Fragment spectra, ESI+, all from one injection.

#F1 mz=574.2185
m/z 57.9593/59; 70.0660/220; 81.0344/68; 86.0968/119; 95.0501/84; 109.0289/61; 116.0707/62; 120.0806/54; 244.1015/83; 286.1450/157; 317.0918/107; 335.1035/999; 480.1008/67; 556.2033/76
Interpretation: By mass alone: 116.0707 C5H10NO2+, 109.0289 C6H5O2+, 95.0501 C6H7O+, 86.0968 C5H12N+. Eluted at 606 s.

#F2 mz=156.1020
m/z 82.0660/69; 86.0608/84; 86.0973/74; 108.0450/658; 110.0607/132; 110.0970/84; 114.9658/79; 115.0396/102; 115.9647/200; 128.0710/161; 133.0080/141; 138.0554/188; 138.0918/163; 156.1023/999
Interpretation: C8H14NO2+; most likely C8H13NO2 as [M+H]+. No structure assigned. Estimated probability 0.77. Eluted at 606 s.
Annotated peaks: m/z 82.0660 C5H8N+ loss of C3H6O2; m/z 86.0608 C4H8NO+ loss of C4H6O; m/z 86.0973 C5H12N+ loss of C3H2O2; m/z 108.0450 C6H6NO+ loss of C2H8O; m/z 110.0607 C6H8NO+ loss of C2H6O; m/z 110.0970 C7H12N+ loss of CH2O2; m/z 128.0710 C6H10NO2+ loss of C2H4; m/z 138.0918 C8H12NO+ loss of H2O; m/z 156.1023 C8H14NO2+ precursor

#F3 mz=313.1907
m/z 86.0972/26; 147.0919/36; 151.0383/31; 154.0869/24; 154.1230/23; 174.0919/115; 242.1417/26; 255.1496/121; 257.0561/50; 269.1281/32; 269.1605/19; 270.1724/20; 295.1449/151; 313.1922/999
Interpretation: Ion formula probably C19H25N2O2+. Estimated probability 0.54. Eluted at 607 s.
Annotated peaks: m/z 86.0972 C5H12N+; m/z 147.0919 C9H11N2+; m/z 154.0869 C8H12NO2+; m/z 154.1230 C9H16NO+; m/z 174.0919 C11H12NO+; m/z 242.1417 C15H18N2O+•; m/z 255.1496 C16H19N2O+ loss of C3H6O; m/z 313.1922 C19H25N2O2+ precursor

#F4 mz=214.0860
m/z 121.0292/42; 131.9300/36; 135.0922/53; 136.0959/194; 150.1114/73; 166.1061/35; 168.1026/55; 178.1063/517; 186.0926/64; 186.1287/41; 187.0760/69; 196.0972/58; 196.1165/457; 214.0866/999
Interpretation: Ion formula probably C13H12NO2+. Possibly formed in the source. Eluted at 607 s.

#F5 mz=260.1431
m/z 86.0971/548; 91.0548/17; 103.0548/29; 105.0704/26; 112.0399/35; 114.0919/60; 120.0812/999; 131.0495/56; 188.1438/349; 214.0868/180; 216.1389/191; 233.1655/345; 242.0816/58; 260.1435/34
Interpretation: Candidate ion formulas, none certain: C19H18N+ 0.91. By mass alone: 120.0812 C8H10N+, 86.0971 C5H12N+. Eluted at 607 s.

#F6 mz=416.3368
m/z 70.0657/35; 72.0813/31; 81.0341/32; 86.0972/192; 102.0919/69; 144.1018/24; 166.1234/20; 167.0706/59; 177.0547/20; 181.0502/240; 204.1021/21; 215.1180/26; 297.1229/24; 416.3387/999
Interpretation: Ion formula probably C23H46NO5+. Estimated probability 0.56. Eluted at 608 s.
Annotated peaks: m/z 70.0657 C4H8N+; m/z 72.0813 C4H10N+; m/z 81.0341 C5H5O+; m/z 86.0972 C5H12N+; m/z 102.0919 C5H12NO+; m/z 144.1018 C7H14NO2+; m/z 166.1234 C10H16NO+; m/z 167.0706 C9H11O3+; m/z 416.3387 C23H46NO5+ precursor

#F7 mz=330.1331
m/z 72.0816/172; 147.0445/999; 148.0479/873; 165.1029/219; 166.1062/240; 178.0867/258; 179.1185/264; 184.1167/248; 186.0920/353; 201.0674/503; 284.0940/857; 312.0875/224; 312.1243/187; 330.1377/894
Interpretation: Losses from the precursor: H2O to 312.1243. By mass alone: 165.1029 C9H13N2O+, 72.0816 C4H10N+. Eluted at 608 s.

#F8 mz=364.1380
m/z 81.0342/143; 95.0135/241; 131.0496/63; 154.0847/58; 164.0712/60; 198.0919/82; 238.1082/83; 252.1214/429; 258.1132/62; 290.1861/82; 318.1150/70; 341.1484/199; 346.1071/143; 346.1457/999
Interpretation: Ion formula probably C18H22NO7+. A better scan would help confirm this. Eluted at 609 s.

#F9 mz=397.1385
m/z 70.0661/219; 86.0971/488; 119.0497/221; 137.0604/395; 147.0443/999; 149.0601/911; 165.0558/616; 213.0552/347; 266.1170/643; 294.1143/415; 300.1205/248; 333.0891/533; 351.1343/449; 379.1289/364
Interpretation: Losses from the precursor: H2O to 379.1289, CH2O2 to 351.1343. By mass alone: 137.0604 C8H9O2+, 86.0971 C5H12N+. Eluted at 609 s.

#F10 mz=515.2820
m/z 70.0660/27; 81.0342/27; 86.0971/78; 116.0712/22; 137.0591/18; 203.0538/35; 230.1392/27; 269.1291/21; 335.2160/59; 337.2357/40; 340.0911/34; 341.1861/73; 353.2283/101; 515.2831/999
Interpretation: By mass alone: 116.0712 C5H10NO2+, 86.0971 C5H12N+, 81.0342 C5H5O+, 70.0660 C4H8N+. Eluted at 610 s.

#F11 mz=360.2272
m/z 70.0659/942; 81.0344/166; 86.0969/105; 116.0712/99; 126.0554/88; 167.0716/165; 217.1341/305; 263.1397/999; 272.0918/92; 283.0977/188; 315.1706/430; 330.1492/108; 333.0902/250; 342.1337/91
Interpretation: Reads as metal adduct ion. Estimated probability 0.51. Eluted at 610 s.

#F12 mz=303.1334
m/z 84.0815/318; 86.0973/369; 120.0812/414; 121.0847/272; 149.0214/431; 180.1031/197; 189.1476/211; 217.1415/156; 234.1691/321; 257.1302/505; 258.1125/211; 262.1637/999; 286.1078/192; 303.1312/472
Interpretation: Ion formula probably C16H19N2O4+. A better scan would help confirm this. Eluted at 610 s.

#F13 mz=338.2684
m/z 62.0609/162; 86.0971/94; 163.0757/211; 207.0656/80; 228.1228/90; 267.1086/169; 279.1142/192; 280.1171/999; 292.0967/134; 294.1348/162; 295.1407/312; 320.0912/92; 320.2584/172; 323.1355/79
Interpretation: Ion formula probably C20H36NO3+. Eluted at 611 s.

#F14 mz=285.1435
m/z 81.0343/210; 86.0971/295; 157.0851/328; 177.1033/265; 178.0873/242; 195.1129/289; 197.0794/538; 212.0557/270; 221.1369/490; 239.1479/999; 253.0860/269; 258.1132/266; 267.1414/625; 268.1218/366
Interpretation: By mass alone: 86.0971 C5H12N+, 81.0343 C5H5O+. Eluted at 611 s.

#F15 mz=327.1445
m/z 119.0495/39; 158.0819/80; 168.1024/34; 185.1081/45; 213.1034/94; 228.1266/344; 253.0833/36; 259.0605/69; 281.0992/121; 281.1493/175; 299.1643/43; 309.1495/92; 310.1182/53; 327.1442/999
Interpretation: Reads as metal adduct ion. Estimated probability 0.54. Eluted at 611 s.

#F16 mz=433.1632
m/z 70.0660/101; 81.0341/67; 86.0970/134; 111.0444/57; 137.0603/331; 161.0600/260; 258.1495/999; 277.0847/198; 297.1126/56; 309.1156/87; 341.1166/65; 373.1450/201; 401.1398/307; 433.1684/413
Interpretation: Candidate ion formulas, none certain: C20H26N4O5P+ 0.10. Losses from the precursor: CH4O to 401.1398, C2H4O2 to 373.1450. By mass alone: 137.0603 C8H9O2+, 111.0444 C6H7O2+, 86.0970 C5H12N+, 81.0341 C5H5O+. Eluted at 611 s.

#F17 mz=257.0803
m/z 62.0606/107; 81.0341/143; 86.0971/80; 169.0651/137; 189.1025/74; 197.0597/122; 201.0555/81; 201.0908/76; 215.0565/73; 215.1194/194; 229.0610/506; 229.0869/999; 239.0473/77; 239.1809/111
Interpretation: Losses from the precursor: CO to 229.0869, C2H4O2 to 197.0597. By mass alone: 86.0971 C5H12N+, 81.0341 C5H5O+, 62.0606 C2H8NO+. Eluted at 611 s.

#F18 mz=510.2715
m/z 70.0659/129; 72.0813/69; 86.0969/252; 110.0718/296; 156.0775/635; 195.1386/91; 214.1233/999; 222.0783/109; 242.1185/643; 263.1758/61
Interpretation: Candidate ion formulas, none certain: C27H36N5O5+ 0.16. By mass alone: 156.0775 C6H10N3O2+, 110.0718 C5H8N3+, 86.0969 C5H12N+, 72.0813 C4H10N+, 70.0659 C4H8N+. Eluted at 611 s.

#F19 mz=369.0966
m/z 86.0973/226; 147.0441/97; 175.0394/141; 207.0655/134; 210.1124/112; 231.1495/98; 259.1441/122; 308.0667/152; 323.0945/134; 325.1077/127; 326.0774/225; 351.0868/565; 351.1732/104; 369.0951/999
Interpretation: Losses from the precursor: H2O to 351.0868, CO2 to 325.1077. By mass alone: 86.0973 C5H12N+. Eluted at 611 s.

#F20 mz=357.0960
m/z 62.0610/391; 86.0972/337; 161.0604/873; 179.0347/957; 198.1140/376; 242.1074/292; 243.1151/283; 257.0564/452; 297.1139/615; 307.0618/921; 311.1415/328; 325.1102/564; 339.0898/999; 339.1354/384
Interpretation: By mass alone: 86.0972 C5H12N+. Eluted at 612 s.

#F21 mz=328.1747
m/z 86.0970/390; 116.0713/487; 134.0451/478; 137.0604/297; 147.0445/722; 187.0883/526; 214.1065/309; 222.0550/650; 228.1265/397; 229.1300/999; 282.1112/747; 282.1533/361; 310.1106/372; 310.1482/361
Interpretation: By mass alone: 137.0604 C8H9O2+, 116.0713 C5H10NO2+, 86.0970 C5H12N+. Eluted at 612 s.

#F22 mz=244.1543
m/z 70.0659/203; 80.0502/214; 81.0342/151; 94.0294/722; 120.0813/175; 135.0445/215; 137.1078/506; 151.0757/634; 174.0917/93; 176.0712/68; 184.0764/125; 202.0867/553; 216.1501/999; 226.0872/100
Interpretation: Ion formula probably C12H22NO4+. Eluted at 612 s.

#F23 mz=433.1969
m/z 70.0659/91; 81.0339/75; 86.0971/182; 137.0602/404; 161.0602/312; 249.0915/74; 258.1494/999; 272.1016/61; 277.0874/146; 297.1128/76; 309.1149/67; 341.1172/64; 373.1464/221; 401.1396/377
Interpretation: By mass alone: 86.0971 C5H12N+, 81.0339 C5H5O+, 70.0659 C4H8N+. Eluted at 612 s.

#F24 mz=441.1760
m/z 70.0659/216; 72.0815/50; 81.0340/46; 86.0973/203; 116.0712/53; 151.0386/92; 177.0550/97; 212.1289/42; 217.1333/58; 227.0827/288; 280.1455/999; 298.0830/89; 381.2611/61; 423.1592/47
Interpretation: By mass alone: 116.0712 C5H10NO2+, 86.0973 C5H12N+, 70.0659 C4H8N+. Eluted at 612 s.

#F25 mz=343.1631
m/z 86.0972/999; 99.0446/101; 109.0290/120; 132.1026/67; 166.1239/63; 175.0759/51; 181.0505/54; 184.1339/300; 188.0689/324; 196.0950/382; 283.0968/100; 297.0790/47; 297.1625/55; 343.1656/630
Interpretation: By mass alone: 166.1239 C10H16NO+, 132.1026 C6H14NO2+, 109.0290 C6H5O2+, 99.0446 C5H7O2+, 86.0972 C5H12N+. Eluted at 612 s.

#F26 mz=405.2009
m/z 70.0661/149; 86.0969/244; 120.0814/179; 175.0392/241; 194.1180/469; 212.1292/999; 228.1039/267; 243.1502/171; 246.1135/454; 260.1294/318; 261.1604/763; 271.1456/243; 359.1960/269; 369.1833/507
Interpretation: Candidate ion formulas, none certain: C21H29N2O6+ 0.49. Losses from the precursor: C6H10O5 to 243.1502. By mass alone: 120.0814 C8H10N+, 86.0969 C5H12N+. Eluted at 612 s.

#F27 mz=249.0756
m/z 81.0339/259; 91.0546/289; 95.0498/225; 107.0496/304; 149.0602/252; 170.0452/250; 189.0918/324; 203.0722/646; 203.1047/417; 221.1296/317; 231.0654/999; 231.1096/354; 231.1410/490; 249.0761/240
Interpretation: Losses from the precursor: H2O to 231.0654, CH2O2 to 203.0722. By mass alone: 107.0496 C7H7O+, 95.0498 C6H7O+, 91.0546 C7H7+, 81.0339 C5H5O+. Eluted at 613 s.

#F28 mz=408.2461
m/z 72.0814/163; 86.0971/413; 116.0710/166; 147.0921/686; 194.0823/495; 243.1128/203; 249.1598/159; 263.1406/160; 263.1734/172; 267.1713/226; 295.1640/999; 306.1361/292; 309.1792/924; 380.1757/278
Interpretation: Ion formula probably C19H35N3NaO5+. Another ion of the same compound would help confirm this. Estimated probability 0.61. Eluted at 613 s.
Annotated peaks: m/z 72.0814 C4H10N+; m/z 86.0971 C5H12N+; m/z 116.0710 C5H10NO2+; m/z 147.0921 C9H11N2+; m/z 194.0823 C10H12NO3+; m/z 263.1734 C13H24N2NaO2+; m/z 267.1713 C14H23N2O3+; m/z 295.1640 C13H24N2NaO4+; m/z 309.1792 C14H26N2NaO4+ loss of C5H9NO

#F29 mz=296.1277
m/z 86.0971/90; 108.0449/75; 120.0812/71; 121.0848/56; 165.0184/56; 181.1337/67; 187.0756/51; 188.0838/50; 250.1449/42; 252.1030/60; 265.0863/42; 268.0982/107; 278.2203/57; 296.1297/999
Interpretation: Ion formula probably C18H18NO3+. Estimated probability 0.84. Eluted at 614 s.
Annotated peaks: m/z 108.0449 C6H6NO+; m/z 120.0812 C8H10N+; m/z 187.0756 C12H11O2+; m/z 188.0838 C12H12O2+•; m/z 252.1030 C16H14NO2+ loss of C2H4O; m/z 265.0863 C17H13O3+ loss of CH5N; m/z 268.0982 C16H14NO3+ loss of C2H4; m/z 296.1297 C18H18NO3+ precursor
Chance of each structure for C18H19NO4 [M+H-H2O]+: Coumarin 314, CCOC(=O)c1cc2cc3c4c(c2oc1=O)CCCN4CCC3, p=0.30; other, p=0.70

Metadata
Source given for the study: cereal vinegar sediment (food)
Acquired on: Q Exactive HF-X
Study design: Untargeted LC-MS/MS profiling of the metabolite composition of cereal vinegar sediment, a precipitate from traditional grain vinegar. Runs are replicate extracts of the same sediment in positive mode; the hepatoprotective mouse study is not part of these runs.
Method: positive mode, HSS T3, Q Exactive HF-X
Extract: 80% methanol
Material: cereal vinegar sediment
Data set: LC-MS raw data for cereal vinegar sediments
Tags: cereal vinegar sediment, LC-MS
Repository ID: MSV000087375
